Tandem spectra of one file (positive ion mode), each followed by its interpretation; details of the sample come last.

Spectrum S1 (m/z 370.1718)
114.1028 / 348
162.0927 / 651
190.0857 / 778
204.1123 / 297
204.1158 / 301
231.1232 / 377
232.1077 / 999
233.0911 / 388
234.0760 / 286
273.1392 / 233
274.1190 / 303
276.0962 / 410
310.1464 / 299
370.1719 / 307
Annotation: Unknown. Elutes at 0.9 min.

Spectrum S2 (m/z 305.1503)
91.0547 / 213 [C7H7+]
103.0550 / 146 [C8H7+]
107.0555 / 125
121.0643 / 999 [C8H9O+]
127.0906 / 82
133.0755 / 88 [C8H9N2+]
142.0500 / 95 [C6H8NO3+]
151.0420 / 82
165.1613 / 100
168.0693 / 82
178.0842 / 116
185.0915 / 105 [C8H13N2O3+]
205.1041 / 124
240.1079 / 116
Annotation: Best ion formula, uncertain: C16H21N2O4+. Elutes at 1.0 min.

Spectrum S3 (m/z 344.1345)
107.0491 / 267 [C7H7O+]
119.0488 / 395 [C8H7O+]
121.0643 / 246 [C8H9O+]
123.0436 / 455 [C7H7O2+]
136.0751 / 671 [C8H10NO+]
147.0438 / 307 [C9H7O2+]
148.0757 / 767 [C9H10NO+]
161.0691 / 206
165.0549 / 608 [C9H9O3+]
194.0813 / 199 [C10H12NO3+]
280.1180 / 999 [C14H18NO5+ loss of CH2O2 + H2O]
308.1131 / 592 [C15H18NO6+ loss of 2 H2O]
309.1139 / 177
326.1237 / 352 [C15H20NO7+ loss of H2O]
Annotation: [M+H]+ of C15H21NO8; probably N-Fructosyl tyrosine, O=C(O)C(Cc1ccc(O)cc1)NCC1(O)OC(CO)C(O)C1O or a near isomer. Class: Carboxylic acids and derivatives. Elutes at 0.7 min.
Candidates for C15H21NO8 [M+H]+, with the chance of each: N-(1-deoxy-fructopyranos-1-yl)-tyrosine betaine, O=C(O)C(Cc1ccc(O)cc1)NCC1(O)OCC(O)C(O)C1O, p=0.16; N-Fructosyl tyrosine, O=C(O)C(Cc1ccc(O)cc1)NCC1(O)OC(CO)C(O)C1O, p=0.16; O=C(O)C(Cc1ccc(O)cc1)NCC(=O)C(O)C(O)C(O)CO, p=0.04; none of these, p=0.64

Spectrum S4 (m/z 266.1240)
98.0593 / 440 [C5H8NO+]
102.0546 / 200 [C4H8NO2+]
104.0550 / 277
116.0711 / 218 [C5H10NO2+]
128.0692 / 257
133.0318 / 351
136.0693 / 246
138.0547 / 574 [C7H8NO2+]
150.0560 / 571 [C8H8NO2+]
152.0697 / 215 [C8H10NO2+]
194.0804 / 255 [C10H12NO3+ loss of H8O4]
212.0934 / 251
230.1012 / 424 [C10H16NO5+ loss of 2 H2O]
248.1121 / 999 [C10H18NO6+ loss of H2O]
Annotation: Best ion formula, uncertain: C10H20NO7+. Elutes at 0.4 min.
Candidates for C10H19NO7 [M+H]+, with the chance of each: 1-[(3-carboxypropyl)amino]-1-deoxy-fructofuranose, O=C(O)CCCNCC1(O)OC(CO)C(O)C1O, p=0.10; none of these, p=0.90

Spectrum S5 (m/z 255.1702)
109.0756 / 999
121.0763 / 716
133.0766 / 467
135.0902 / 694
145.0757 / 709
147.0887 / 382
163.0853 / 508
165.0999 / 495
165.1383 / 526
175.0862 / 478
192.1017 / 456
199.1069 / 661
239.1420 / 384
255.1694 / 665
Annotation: Formula candidates: C13H23N2O3+ 0.13. Mass differences fit C4H8 to 199.1069. By mass alone: 165.1383 C10H17N2+, 109.0756 C6H9N2+. Elutes at 0.7 min.

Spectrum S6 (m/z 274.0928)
84.0449 / 214 [C4H6NO+]
97.0281 / 999 [C5H5O2+]
109.0267 / 483
114.0555 / 576 [C5H8NO2+]
118.0625 / 291
126.0534 / 358
130.0498 / 971 [C5H8NO3+]
142.0517 / 327
154.0486 / 785 [C7H8NO3+]
164.0688 / 953
174.0540 / 240 [C10H8NO2+]
192.0653 / 664 [C10H10NO3+ loss of CH6O4]
238.0711 / 508 [C11H12NO5+ loss of 2 H2O]
255.1354 / 214
Annotation: C11H16NO7+; most likely C11H15NO7 as [M+H]+. No structure assigned. Class: Carboxylic acids and derivatives. Elutes at 0.5 min.
Candidates for C11H17NO8 [M+H-H2O]+, with the chance of each: O=C(O)C1CCC(=O)N1CC1(O)OCC(O)C(O)C1O, p=0.08; N-Fructosyl pyroglutamate, O=C(O)C1CCC(=O)N1CC1(O)OC(CO)C(O)C1O, p=0.07; none of these, p=0.85

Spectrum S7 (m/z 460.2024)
116.0705 / 77 [C5H10NO2+]
117.0776 / 40
118.0857 / 999 [C5H12NO2+]
119.0903 / 187
120.0643 / 48 [C4H10NO3+]
127.0360 / 53
164.9368 / 49
224.0440 / 42
226.0907 / 44 [C7H16NO7+]
244.1023 / 43 [C7H18NO8+]
268.9461 / 310
269.9518 / 40
270.9415 / 117
367.1588 / 42 [C15H27O10+ loss of C2H7NO3]
Annotation: Best ion formula, uncertain: C17H34NO13+. A better scan would help confirm this. Elutes at 0.4 min.

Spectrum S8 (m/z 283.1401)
94.0661 / 68 [C6H8N+]
110.0340 / 103 [C4H4N3O+]
119.0722 / 86
120.0433 / 68
120.0825 / 61
132.0802 / 171 [C9H10N+]
134.0956 / 305 [C9H12N+]
135.0296 / 236 [C5H3N4O+]
135.0984 / 90
152.0562 / 999
153.0421 / 87
160.0720 / 65 [C5H10N3O3+]
162.0916 / 209 [C10H12NO+]
178.0860 / 58 [C10H12NO2+]
Annotation: C12H19N4O4+; most likely C12H18N4O4 as [M+H]+. No structure assigned. A better scan would help confirm this. Elutes at 1.5 min.

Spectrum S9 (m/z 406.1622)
108.0445 / 343 [C6H6NO+]
120.0807 / 999 [C8H10N+]
121.0828 / 133
149.0664 / 107
166.0869 / 826 [C9H12NO2+]
167.0888 / 103
175.0904 / 113
178.0498 / 372 [C9H8NO3+]
195.0767 / 170 [C9H11N2O3+]
206.0443 / 655 [C10H8NO4+]
207.0469 / 121
223.0704 / 306 [C10H11N2O4+]
223.1057 / 209
241.1194 / 167 [C11H17N2O4+]
Annotation: C19H24N3O7+; most likely C19H23N3O7 as [M+H]+. No structure assigned. Elutes at 1.3 min.

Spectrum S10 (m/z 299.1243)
108.0443 / 303 [C6H6NO+]
137.0372 / 229
148.0758 / 425 [C9H10NO+]
150.0963 / 413
160.0389 / 262 [C9H6NO2+]
174.0893 / 260
176.0686 / 257
178.0848 / 493 [C10H12NO2+]
194.0816 / 999 [C10H12NO3+]
195.0800 / 279
209.0912 / 265 [C10H13N2O3+ loss of C3H6O3]
222.0758 / 687 [C11H12NO4+ loss of C2H7NO2]
236.0926 / 241 [C12H14NO4+ loss of CH5NO2]
246.0762 / 404 [C13H12NO4+ loss of 2 H2O + NH3]
Annotation: Best ion formula, uncertain: C13H19N2O6+. Elutes at 1.8 min.

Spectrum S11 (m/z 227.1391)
94.0652 / 130 [C6H8N+]
107.0617 / 136
123.0869 / 143
135.0901 / 559
136.0980 / 195
142.0862 / 128 [C7H12NO2+ loss of C4H7NO]
149.1063 / 999 [C9H13N2+ loss of C2H6O3]
163.1222 / 145 [C10H15N2+ loss of CH2O2 + H2O]
165.1071 / 127
179.1195 / 213
181.1320 / 124 [C10H17N2O+ loss of CH2O2]
191.1172 / 399 [C11H15N2O+ loss of 2 H2O]
209.1263 / 163
227.1403 / 468 [C11H19N2O3+ (precursor)]
Annotation: C11H19N2O3+; most likely C11H18N2O3 as [M+H]+. No structure assigned. Elutes at 0.7 min.

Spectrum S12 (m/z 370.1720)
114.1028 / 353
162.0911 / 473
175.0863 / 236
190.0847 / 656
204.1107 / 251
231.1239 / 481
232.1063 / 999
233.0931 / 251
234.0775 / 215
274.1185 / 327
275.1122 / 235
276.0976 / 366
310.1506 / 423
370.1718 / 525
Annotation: Mass differences fit C2H4O2 to 310.1506. Elutes at 0.9 min.

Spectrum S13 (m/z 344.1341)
111.0549 / 324
119.0485 / 384 [C8H7O+]
123.0436 / 646 [C7H7O2+]
136.0755 / 899 [C8H10NO+]
147.0432 / 649 [C9H7O2+]
148.0757 / 980 [C9H10NO+]
165.0538 / 764 [C9H9O3+]
178.0847 / 340
182.0816 / 306 [C9H12NO3+]
213.0873 / 352
215.1016 / 360
280.1186 / 999 [C14H18NO5+ loss of CH2O2 + H2O]
308.1140 / 599 [C15H18NO6+ loss of 2 H2O]
326.1243 / 577 [C15H20NO7+ loss of H2O]
Annotation: [M+H]+ of C15H21NO8; probably N-Fructosyl tyrosine, O=C(O)C(Cc1ccc(O)cc1)NCC1(O)OC(CO)C(O)C1O or a near isomer. Class: Carboxylic acids and derivatives. Elutes at 0.5 min.
Candidates for C15H21NO8 [M+H]+, with the chance of each: N-(1-deoxy-fructopyranos-1-yl)-tyrosine betaine, O=C(O)C(Cc1ccc(O)cc1)NCC1(O)OCC(O)C(O)C1O, p=0.16; N-Fructosyl tyrosine, O=C(O)C(Cc1ccc(O)cc1)NCC1(O)OC(CO)C(O)C1O, p=0.16; O=C(O)C(Cc1ccc(O)cc1)NCC(=O)C(O)C(O)C(O)CO, p=0.04; none of these, p=0.64

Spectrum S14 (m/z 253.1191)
109.0760 / 403 [C6H9N2+]
133.0758 / 540 [C8H9N2+]
135.0924 / 360 [C8H11N2+]
145.0764 / 679 [C9H9N2+]
146.0858 / 373
159.0924 / 325 [C10H11N2+ loss of C2H6O4]
162.0793 / 347 [C9H10N2O+•]
171.0898 / 446
175.0881 / 999
181.1007 / 329
189.1035 / 587 [C11H13N2O+ loss of CH2O2 + H2O]
217.0954 / 556 [C12H13N2O2+ loss of 2 H2O]
235.1083 / 733 [C12H15N2O3+ loss of H2O]
253.1189 / 503 [C12H17N2O4+ (precursor)]
Annotation: C12H17N2O4+; most likely C12H16N2O4 as [M+H]+. No structure assigned. Elutes at 0.7 min.
Candidates for C12H16N2O4 [M+H]+, with the chance of each: 1-(6-methyl-1H-benzimidazol-2-yl)butane-1,2,3,4-tetrol, Cc1ccc2nc(C(O)C(O)C(O)CO)[nH]c2c1, p=0.07; OCC1Cc2nc3c(nc2CO1)C(CO)OCC3, p=0.04; none of these, p=0.89

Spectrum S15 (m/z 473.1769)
97.0289 / 123 [C5H5O2+]
130.0497 / 546 [C5H8NO3+]
136.0753 / 182 [C8H10NO+]
142.0498 / 138 [C6H8NO3+]
165.0551 / 221 [C9H9O3+]
182.0815 / 228 [C9H12NO3+]
192.0652 / 169 [C10H10NO3+]
226.0711 / 396 [C10H12NO5+]
238.0713 / 999 [C11H12NO5+]
239.0733 / 136
256.0820 / 593 [C11H14NO6+]
257.0856 / 78
274.0928 / 622 [C11H16NO7+]
275.0943 / 86
Annotation: Best ion formula, uncertain: C20H29N2O11+. Class: Carboxylic acids and derivatives. Elutes at 0.5 min.

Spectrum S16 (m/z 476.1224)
117.0343 / 58 [C8H5O+]
130.0522 / 58
135.0436 / 75 [C8H7O2+]
136.0688 / 64
145.0267 / 114
163.0390 / 999 [C9H7O3+]
164.0425 / 110
178.0681 / 58 [C10H12NS+]
180.1043 / 57 [C7H18NO2S+]
187.1002 / 62
211.1285 / 70
222.0995 / 64
237.0546 / 61 [C15H9O3+]
368.1611 / 58
Annotation: Best ion formula, uncertain: C19H26NO11S+. Elutes at 1.5 min.

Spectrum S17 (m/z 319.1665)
93.0577 / 175 [C6H7N+•]
103.0526 / 302
121.0649 / 796 [C8H9O+]
160.0393 / 218 [C9H6NO2+]
160.0767 / 289 [C10H10NO+]
176.0696 / 341 [C10H10NO2+]
178.0858 / 474 [C10H12NO2+]
194.0813 / 999 [C10H12NO3+]
195.0847 / 212
204.0642 / 243 [C11H10NO3+]
221.0941 / 321
222.0752 / 699 [C11H12NO4+ loss of C6H11N]
246.0753 / 267 [C13H12NO4+ loss of C4H11N]
264.0853 / 179
Annotation: C17H23N2O4+; most likely C17H22N2O4 as [M+H]+. No structure assigned. A better scan would help confirm this. Elutes at 1.6 min.

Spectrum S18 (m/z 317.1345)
108.0438 / 234 [C6H6NO+]
121.0656 / 289 [C8H9O+]
150.0517 / 270
160.0777 / 300
166.0879 / 285
176.0701 / 217 [C10H10NO2+]
178.0854 / 860 [C10H12NO2+]
194.0812 / 999 [C10H12NO3+]
203.0787 / 245
221.0945 / 422
222.0757 / 643 [C11H12NO4+ loss of C2H9NO3]
236.0921 / 371 [C12H14NO4+ loss of CH7NO3]
246.0764 / 332 [C13H12NO4+ loss of H9NO3]
264.0876 / 276 [C13H14NO5+ loss of 2 H2O + NH3]
Annotation: Best ion formula, uncertain: C13H21N2O7+. Elutes at 1.7 min.

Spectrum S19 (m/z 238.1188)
93.0581 / 193 [C6H7N+•]
94.0618 / 224
108.0688 / 226 [C6H8N2+•]
119.0602 / 311 [C7H7N2+]
121.0755 / 260 [C7H9N2+]
146.0860 / 231
147.0922 / 769 [C9H11N2+ loss of C2H5NO3]
175.0860 / 997 [C10H11N2O+ loss of CH5NO2]
175.1229 / 222
181.0964 / 292 [C9H13N2O2+ loss of C2H3NO]
193.0968 / 375 [C10H13N2O2+ loss of CH3NO]
193.1324 / 405
221.0917 / 999 [C11H13N2O3+ loss of NH3]
222.0943 / 275
Annotation: Best ion formula, uncertain: C11H16N3O3+. A better scan would help confirm this. Elutes at 1.0 min.

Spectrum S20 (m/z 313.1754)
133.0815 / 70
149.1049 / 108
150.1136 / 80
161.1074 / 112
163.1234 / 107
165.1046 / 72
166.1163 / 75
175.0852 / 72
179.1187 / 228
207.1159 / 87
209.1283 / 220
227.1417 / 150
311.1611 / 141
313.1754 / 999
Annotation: Unknown. Elutes at 1.5 min.

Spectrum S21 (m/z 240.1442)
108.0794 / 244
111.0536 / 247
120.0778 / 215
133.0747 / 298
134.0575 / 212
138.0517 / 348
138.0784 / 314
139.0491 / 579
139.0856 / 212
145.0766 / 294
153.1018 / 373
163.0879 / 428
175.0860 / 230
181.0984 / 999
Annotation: No confident match or formula. Elutes at 1.1 min.

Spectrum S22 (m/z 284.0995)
120.0800 / 182 [C8H10N+]
121.0818 / 154
133.0766 / 63 [C8H9N2+]
134.0595 / 78 [C8H8NO+]
135.0290 / 214
136.0761 / 52 [C8H10NO+]
147.0989 / 64
152.0567 / 999 [C5H6N5O+]
153.0567 / 99
161.0712 / 60 [C9H9N2O+]
163.0850 / 63
167.0902 / 56
191.0806 / 133 [C8H9N5O+•]
226.1089 / 67
Annotation: [M+H]+ of C10H13N5O5; probably Guanosine, Nc1nc2c(ncn2C2OC(CO)C(O)C2O)c(=O)[nH]1 or a near isomer. Elutes at 1.3 min.
Candidates for C10H13N5O5 [M+H]+, with the chance of each: Guanosine, Nc1nc2c(ncn2C2OC(CO)C(O)C2O)c(=O)[nH]1, p=0.17; Crotonoside, Nc1nc(O)nc2c1ncn2C1OC(CO)C(O)C1O, p=0.07; none of these, p=0.76

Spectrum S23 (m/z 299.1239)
87.0468 / 271
108.0444 / 358 [C6H6NO+]
160.0729 / 466
176.0713 / 372 [C10H10NO2+]
178.0860 / 598 [C10H12NO2+]
194.0812 / 999 [C10H12NO3+]
203.0788 / 236
204.0658 / 324 [C11H10NO3+ loss of C2H9NO3]
221.0905 / 293 [C11H13N2O3+ loss of C2H6O3]
222.0748 / 605 [C11H12NO4+ loss of C2H7NO2]
236.0904 / 304 [C12H14NO4+ loss of CH5NO2]
239.1046 / 233
246.0753 / 315 [C13H12NO4+ loss of 2 H2O + NH3]
264.0869 / 445 [C13H14NO5+ loss of H2O + NH3]
Annotation: Best ion formula, uncertain: C13H19N2O6+. Elutes at 1.7 min.

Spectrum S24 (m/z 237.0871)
118.0632 / 194
120.0780 / 299
130.0614 / 199
145.0752 / 477 [C9H9N2+ loss of C2H4O4]
146.0596 / 371 [C9H8NO+ loss of C2H5NO3]
146.0839 / 999 [C9H10N2+•]
147.0661 / 252
147.0907 / 508 [C9H11N2+ loss of C2H2O4]
148.0752 / 819 [C9H10NO+ loss of C2H3NO3]
175.0873 / 244 [C10H11N2O+ loss of CH2O3]
176.0922 / 188
192.0651 / 821 [C10H10NO3+ loss of CH3NO]
195.0747 / 188
235.1057 / 209
Annotation: C11H13N2O4+; most likely C11H12N2O4 as [M+H]+. No structure assigned. Elutes at 1.4 min.

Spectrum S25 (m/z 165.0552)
78.0403 / 135
91.0538 / 726 [C7H7+ loss of C2H2O3]
94.0385 / 180
94.0537 / 118
95.0489 / 999 [C6H7O+ loss of C3H2O2]
96.0532 / 208
103.0546 / 265 [C8H7+ loss of CH2O3]
107.0493 / 187 [C7H7O+ loss of C2H2O2]
108.0660 / 142
119.0487 / 625 [C8H7O+ loss of CH2O2]
120.0534 / 292
123.0455 / 477
147.0913 / 223
163.1187 / 126
Annotation: Composition C9H9O3+; not identified further. A better scan would help confirm this. Elutes at 0.5 min.

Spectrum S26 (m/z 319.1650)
121.0635 / 652 [C8H9O+]
150.0915 / 257 [C9H12NO+]
163.0876 / 196 [C9H11N2O+]
166.0840 / 196
175.0854 / 338 [C10H11N2O+]
176.0715 / 291 [C10H10NO2+]
178.0873 / 418 [C10H12NO2+]
179.0885 / 208
194.0815 / 999 [C10H12NO3+]
195.0833 / 291
199.1057 / 205
222.0766 / 557 [C11H12NO4+ loss of C6H11N]
223.0833 / 200 [C11H13NO4+•]
246.0730 / 246
Annotation: C17H23N2O4+; most likely C17H22N2O4 as [M+H]+. No structure assigned. Elutes at 1.6 min.

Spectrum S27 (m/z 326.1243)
95.0459 / 123
119.0490 / 165 [C8H7O+]
123.0432 / 527 [C7H7O2+]
136.0751 / 999 [C8H10NO+]
147.0426 / 296
162.0623 / 140
163.0897 / 131
165.0538 / 848 [C9H9O3+]
166.0651 / 147 [C12H8N+]
177.1038 / 148
182.0808 / 455 [C9H12NO3+]
183.0827 / 159
280.1179 / 131 [C14H18NO5+ loss of CH2O2]
324.1550 / 157
Annotation: C15H20NO7+; most likely C15H19NO7 as [M+H]+. No structure assigned. Elutes at 0.6 min.

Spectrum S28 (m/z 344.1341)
119.0484 / 308 [C8H7O+]
121.0648 / 177 [C8H9O+]
123.0432 / 634 [C7H7O2+]
136.0753 / 815 [C8H10NO+]
147.0447 / 371 [C9H7O2+]
148.0753 / 762 [C9H10NO+]
161.0692 / 207
165.0550 / 502 [C9H9O3+]
182.0819 / 182 [C9H12NO3+]
194.0813 / 204 [C10H12NO3+]
262.1070 / 174 [C14H16NO4+ loss of CH6O4]
280.1179 / 999 [C14H18NO5+ loss of CH2O2 + H2O]
308.1123 / 589 [C15H18NO6+ loss of 2 H2O]
326.1237 / 459 [C15H20NO7+ loss of H2O]
Annotation: [M+H]+ of C15H21NO8; probably N-Fructosyl tyrosine, O=C(O)C(Cc1ccc(O)cc1)NCC1(O)OC(CO)C(O)C1O or a near isomer. Class: Carboxylic acids and derivatives. Elutes at 0.7 min.
Candidates for C15H21NO8 [M+H]+, with the chance of each: N-(1-deoxy-fructopyranos-1-yl)-tyrosine betaine, O=C(O)C(Cc1ccc(O)cc1)NCC1(O)OCC(O)C(O)C1O, p=0.16; N-Fructosyl tyrosine, O=C(O)C(Cc1ccc(O)cc1)NCC1(O)OC(CO)C(O)C1O, p=0.16; O=C(O)C(Cc1ccc(O)cc1)NCC(=O)C(O)C(O)C(O)CO, p=0.04; none of these, p=0.64

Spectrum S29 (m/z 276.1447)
86.0978 / 293
97.0296 / 211 [C5H5O2+]
109.0277 / 172 [C6H5O2+]
138.0549 / 174 [C7H8NO2+]
142.0510 / 177 [C6H8NO3+]
143.0569 / 182
149.1066 / 269
161.0673 / 332
164.0700 / 250 [C9H10NO2+]
212.1273 / 409 [C11H18NO3+ loss of CH2O2 + H2O]
230.1389 / 999 [C11H20NO4+ loss of CH2O2]
231.1404 / 196
238.0709 / 188
258.1322 / 196 [C12H20NO5+ loss of H2O]
Annotation: Best ion formula, uncertain: C12H22NO6+. A better scan would help confirm this. Elutes at 0.6 min.
Candidates for C12H23NO7 [M+H-H2O]+, with the chance of each: CC(C)CC(NC(C=O)C(O)C(O)C(O)CO)C(=O)O, p=0.18; CCC(C)C(NC(C=O)C(O)C(O)C(O)CO)C(=O)O (in silico), p=0.03; none of these, p=0.79

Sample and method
Organism: Solanum tuberosum
Instrument: maXis Impact
Study design: Metabolites of potato tubers were profiled by C18 LC-MS/MS in positive mode. Six potato types with white, red or purple flesh were compared after six processing methods (raw, baked, fried, chipped, microwaved, steamed), with three replicates each.
Sample: method: C18 reversed-phase, positive polarity, maXis Impact; material: potato tuber; treatment: Fries; flesh color: Red; strain: Mountain Rose
Dataset: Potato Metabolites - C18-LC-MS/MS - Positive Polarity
